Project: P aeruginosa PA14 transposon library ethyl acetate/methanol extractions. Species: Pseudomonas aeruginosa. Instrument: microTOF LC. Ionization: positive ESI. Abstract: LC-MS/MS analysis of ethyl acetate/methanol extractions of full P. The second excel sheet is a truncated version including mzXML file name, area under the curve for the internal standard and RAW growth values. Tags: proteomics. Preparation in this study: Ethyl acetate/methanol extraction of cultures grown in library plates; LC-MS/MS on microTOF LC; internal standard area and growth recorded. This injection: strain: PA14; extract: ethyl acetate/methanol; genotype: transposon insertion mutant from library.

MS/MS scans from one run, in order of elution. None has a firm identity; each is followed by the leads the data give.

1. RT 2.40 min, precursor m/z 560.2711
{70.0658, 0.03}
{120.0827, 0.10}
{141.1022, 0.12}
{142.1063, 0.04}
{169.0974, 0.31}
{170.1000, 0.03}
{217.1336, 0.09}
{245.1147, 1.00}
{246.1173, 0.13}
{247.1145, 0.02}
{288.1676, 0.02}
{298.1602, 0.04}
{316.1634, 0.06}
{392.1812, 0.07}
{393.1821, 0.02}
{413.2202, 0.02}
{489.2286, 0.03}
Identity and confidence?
Likely CC(N)C(=O)N1CCCC1C(=O)NC(Cc1ccccc1)C(=O)N1CCCC1C(=O)NC(CCC(=O)O)C(=O)O or a close isomer (C27H37N5O8, [M+H]+). Likely class: Polypeptides.
Peak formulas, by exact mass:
- 217.1336: C13H17N2O+
- 169.0974: C8H13N2O2+
- 141.1022: C7H13N2O+
Ranked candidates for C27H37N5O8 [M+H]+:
- CC(N)C(=O)N1CCCC1C(=O)NC(Cc1ccccc1)C(=O)N1CCCC1C(=O)NC(CCC(=O)O)C(=O)O, p=0.77
- something else, p=0.23

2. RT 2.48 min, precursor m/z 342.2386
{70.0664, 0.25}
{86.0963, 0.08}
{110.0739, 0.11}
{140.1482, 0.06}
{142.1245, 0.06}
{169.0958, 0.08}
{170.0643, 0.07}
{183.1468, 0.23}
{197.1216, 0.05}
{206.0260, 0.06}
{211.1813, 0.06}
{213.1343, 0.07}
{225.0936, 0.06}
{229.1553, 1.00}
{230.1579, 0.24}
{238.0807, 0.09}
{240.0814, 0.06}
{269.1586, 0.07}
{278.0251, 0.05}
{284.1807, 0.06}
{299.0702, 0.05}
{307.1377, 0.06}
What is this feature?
Likely diprotin A, CCC(C)C(N)C(=O)N1CCCC1C(=O)NC(C(=O)O)C(C)CC or a close isomer (C17H31N3O4, [M+H]+). Likely class: Carboxylic acids and derivatives.
Peak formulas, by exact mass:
- 229.1553: C11H21N2O3+
- 211.1813: C12H23N2O+
- 169.0958: C8H13N2O2+
- 86.0963: C5H12N+
- 70.0664: C4H8N+
Ranked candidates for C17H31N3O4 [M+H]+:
- diprotin A, CCC(C)C(N)C(=O)N1CCCC1C(=O)NC(C(=O)O)C(C)CC, p=0.32
- Ile-Pro-Leu, CCC(C)C(N)C(=O)N1CCCC1C(=O)NC(CC(C)C)C(=O)O, p=0.07
- Leu-Pro-Ile, CCC(C)C(NC(=O)C1CCCN1C(=O)C(N)CC(C)C)C(=O)O, p=0.06
- CCC(C)C(N)C(=O)N1CCCC1C(=O)NC(C(=O)OC)C(C)C (in silico), p=0.03
- something else, p=0.52

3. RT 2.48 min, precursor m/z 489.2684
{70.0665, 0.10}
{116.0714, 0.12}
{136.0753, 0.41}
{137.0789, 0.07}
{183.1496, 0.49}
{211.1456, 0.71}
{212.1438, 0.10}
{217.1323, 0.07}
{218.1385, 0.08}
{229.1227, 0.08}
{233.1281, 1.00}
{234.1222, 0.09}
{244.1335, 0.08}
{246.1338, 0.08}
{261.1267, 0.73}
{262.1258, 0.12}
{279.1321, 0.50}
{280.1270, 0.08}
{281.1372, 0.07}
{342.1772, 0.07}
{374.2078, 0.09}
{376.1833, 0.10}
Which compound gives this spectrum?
[M+H]+ of C25H36N4O6; a weak lead is CC(C)CC(N)C(=O)N1CCCC1C(=O)NC(Cc1ccc(O)cc1)C(=O)N1CCCC1C(=O)O or something close to it.
Peak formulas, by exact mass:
- 376.1833: C19H26N3O5+
- 374.2078: C20H28N3O4+
- 280.1270: C13H18N3O4+
- 262.1258: C11H20NO6+
- 261.1267: C19H17O+
- 246.1338: C11H20NO5+
- 244.1335: C15H18NO2+
- 234.1222: C12H16N3O2+
- 233.1281: C13H17N2O2+
- 229.1227: C15H17O2+
- 218.1385: C10H20NO4+
- 217.1323: C13H17N2O+
- 212.1438: C15H18N+
- 183.1496: C10H19N2O+
- 136.0753: C8H10NO+
- 116.0714: C5H10NO2+
- 70.0665: C4H8N+
Ranked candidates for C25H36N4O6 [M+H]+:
- CC(C)CC(N)C(=O)N1CCCC1C(=O)NC(Cc1ccc(O)cc1)C(=O)N1CCCC1C(=O)O, p=0.34
- CCC(C)C(N)C(=O)N1CCCC1C(=O)NC(Cc1ccc(O)cc1)C(=O)N1CCCC1C(=O)O (in silico), p=0.06
- something else, p=0.60

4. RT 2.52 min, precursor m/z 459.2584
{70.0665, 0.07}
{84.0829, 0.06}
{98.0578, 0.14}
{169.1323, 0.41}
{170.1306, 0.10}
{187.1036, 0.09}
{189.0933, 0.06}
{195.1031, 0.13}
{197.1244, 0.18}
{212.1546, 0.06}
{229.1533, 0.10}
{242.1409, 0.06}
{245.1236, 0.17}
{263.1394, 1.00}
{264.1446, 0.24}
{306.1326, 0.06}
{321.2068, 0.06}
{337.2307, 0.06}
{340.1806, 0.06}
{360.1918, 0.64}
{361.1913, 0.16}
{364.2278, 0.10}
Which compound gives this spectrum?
Ion formula probably C24H35N4O5+. This scan alone may not settle the call.
Peak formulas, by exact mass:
- 361.1913: C23H25N2O2+ (CH10N2O3 lost)
- 360.1918: C19H26N3O4+ (C5H9NO lost)
- 340.1806: C23H22N3+
- 337.2307: C22H29N2O+
- 306.1326: C16H20NO5+
- 263.1394: C14H19N2O3+
- 245.1236: C9H17N4O4+
- 229.1533: C11H21N2O3+
- 197.1244: C5H17N4O4+
- 195.1031: C11H15O3+
- 169.1323: C9H17N2O+
- 70.0665: C4H8N+
Ranked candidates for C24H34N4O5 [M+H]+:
- CC(C)C(N)C(=O)N1CCCC1C(=O)N1CCCC1C(=O)NC(Cc1ccccc1)C(=O)O (in silico), p=0.08
- CC(C)C(NC(=O)C1CCCN1)C(=O)N1CCCC1C(=O)NC(Cc1ccccc1)C(=O)O (in silico), p=0.04
- something else, p=0.88

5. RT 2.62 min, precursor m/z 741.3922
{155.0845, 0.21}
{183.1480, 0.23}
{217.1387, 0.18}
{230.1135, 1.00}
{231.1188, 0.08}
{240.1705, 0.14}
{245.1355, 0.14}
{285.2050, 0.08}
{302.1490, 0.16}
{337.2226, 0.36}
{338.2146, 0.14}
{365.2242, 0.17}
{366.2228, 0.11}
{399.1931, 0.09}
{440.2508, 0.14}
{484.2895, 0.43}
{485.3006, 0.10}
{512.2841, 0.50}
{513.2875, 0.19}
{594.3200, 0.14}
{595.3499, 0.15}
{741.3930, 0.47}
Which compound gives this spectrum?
[M+H]+ of C36H52N8O9; a weak lead is CCC(C)C(NC(=O)C1CCCN1C(=O)CNC(=O)C1CCCN1C(=O)C(N)Cc1ccccc1)C(=O)N1CCCC1C(=O)NC(CC(N)=O)C(=O)O or something close to it. Likely class: Polypeptides.
Peak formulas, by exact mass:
- 741.3930: precursor
- 240.1705: C12H22N3O2+
- 217.1387: C7H17N6O2+
- 183.1480: C10H19N2O+
- 155.0845: C12H11+
Ranked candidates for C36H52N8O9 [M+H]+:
- CCC(C)C(NC(=O)C1CCCN1C(=O)CNC(=O)C1CCCN1C(=O)C(N)Cc1ccccc1)C(=O)N1CCCC1C(=O)NC(CC(N)=O)C(=O)O, p=0.66
- something else, p=0.34

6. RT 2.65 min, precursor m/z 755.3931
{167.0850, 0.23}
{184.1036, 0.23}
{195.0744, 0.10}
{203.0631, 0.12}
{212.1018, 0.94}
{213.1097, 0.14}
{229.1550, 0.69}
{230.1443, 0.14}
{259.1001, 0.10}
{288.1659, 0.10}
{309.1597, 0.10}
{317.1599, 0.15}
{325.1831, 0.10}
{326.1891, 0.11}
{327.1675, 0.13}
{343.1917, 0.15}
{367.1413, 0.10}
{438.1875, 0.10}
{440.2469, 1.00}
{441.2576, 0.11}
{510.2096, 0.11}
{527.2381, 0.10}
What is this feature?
Likely formula C33H54N8O12 ([M+H]+, ion C33H55N8O12+). This scan alone may not settle the call.
Peak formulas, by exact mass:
- 229.1550: C11H21N2O3+
- 212.1018: C9H14N3O3+
- 167.0850: C13H11+

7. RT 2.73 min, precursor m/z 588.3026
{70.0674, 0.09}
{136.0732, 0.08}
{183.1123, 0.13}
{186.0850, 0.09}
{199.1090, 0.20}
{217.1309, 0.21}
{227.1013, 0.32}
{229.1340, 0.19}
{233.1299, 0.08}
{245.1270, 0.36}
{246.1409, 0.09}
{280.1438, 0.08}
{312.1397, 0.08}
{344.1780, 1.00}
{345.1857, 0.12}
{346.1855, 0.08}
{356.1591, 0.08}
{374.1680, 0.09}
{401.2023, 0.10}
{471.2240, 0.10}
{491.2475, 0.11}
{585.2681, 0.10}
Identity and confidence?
Likely formula C29H41N5O8 ([M+H]+, ion C29H42N5O8+). This scan alone may not settle the call.
Peak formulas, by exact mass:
- 491.2475: C24H35N4O7+ (C5H7NO lost)
- 471.2240: C24H31N4O6+
- 345.1857: C24H25O2+
- 280.1438: C17H18N3O+
- 229.1340: C14H17N2O+
- 227.1013: C10H15N2O4+
- 199.1090: C9H15N2O3+
- 183.1123: C9H15N2O2+

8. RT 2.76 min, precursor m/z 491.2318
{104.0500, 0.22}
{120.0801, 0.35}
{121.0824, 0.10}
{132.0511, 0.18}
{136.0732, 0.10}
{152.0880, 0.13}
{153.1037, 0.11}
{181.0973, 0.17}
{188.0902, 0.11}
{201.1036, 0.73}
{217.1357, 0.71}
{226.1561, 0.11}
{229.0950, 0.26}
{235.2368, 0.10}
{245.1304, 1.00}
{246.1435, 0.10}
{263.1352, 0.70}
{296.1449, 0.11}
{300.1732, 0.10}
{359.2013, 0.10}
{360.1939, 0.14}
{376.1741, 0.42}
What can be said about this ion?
Likely formula C24H34N4O5S ([M+H]+, ion C24H35N4O5S+).
Peak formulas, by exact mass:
- 246.1435: C10H20N3O4+
- 226.1561: C11H20N3O2+
- 181.0973: C9H13N2O2+
- 153.1037: C8H13N2O+
- 120.0801: C8H10N+
- 104.0500: C7H6N+
Ranked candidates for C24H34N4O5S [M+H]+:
- CSCCC(N)C(=O)N1CCCC1C(=O)NC(Cc1ccccc1)C(=O)N1CCCC1C(=O)O (in silico), p=0.11
- CSCCC(N)C(=O)N1CCCC1C(=O)N1CCCC1C(=O)NC(Cc1ccccc1)C(=O)O (in silico), p=0.03
- something else, p=0.86
